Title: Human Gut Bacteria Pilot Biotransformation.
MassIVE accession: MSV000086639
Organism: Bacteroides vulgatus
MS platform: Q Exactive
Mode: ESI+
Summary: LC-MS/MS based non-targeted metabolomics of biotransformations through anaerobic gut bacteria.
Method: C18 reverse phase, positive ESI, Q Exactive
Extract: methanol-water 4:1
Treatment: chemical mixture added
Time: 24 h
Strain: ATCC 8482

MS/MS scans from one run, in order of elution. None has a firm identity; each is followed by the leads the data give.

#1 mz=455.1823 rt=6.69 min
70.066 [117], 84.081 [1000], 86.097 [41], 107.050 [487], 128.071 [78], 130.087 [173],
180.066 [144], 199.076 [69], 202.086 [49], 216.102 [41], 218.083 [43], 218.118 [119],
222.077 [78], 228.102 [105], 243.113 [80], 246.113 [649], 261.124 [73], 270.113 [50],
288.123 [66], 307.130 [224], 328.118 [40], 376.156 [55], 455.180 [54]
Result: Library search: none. Candidate ion formulas, none certain: C24H27N2O7+ (90% of fragment height). Top candidate: [M+H]+ of C24H26N2O7. Under C24H27N2O7+: fragment formulas: 307.130 C15H19N2O5+, 246.113 C14H16NO3+, 107.050 C7H7O+, 84.081 C5H10N+.

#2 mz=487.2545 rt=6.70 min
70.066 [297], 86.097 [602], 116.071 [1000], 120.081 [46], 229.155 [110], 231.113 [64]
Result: Main product ions: 116.071 C5H10NO2+, 86.097 C5H12N+. Ion formula probably C25H35N4O6+.
Possible structures for C25H34N4O6 [M+H]+ (probability): CC(C)CC(NC(=O)C(Cc1ccccc1)NC(=O)C1CCC(=O)N1)C(=O)N1CCCC1C(=O)O (in silico), p=14%; none of these, p=86%

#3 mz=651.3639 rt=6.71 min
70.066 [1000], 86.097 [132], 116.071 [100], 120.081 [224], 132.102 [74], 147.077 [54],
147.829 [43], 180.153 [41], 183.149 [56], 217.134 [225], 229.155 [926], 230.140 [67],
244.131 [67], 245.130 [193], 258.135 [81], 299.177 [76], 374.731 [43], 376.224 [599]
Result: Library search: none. No formula scored well. Small ions: 147.077 C5H11N2O3+, 132.102 C6H14NO2+, 120.081 C8H10N+, 116.071 C5H10NO2+, 86.097 C5H12N+. Commonly read as 120.081 (phenylalanine immonium), though other structures fit.
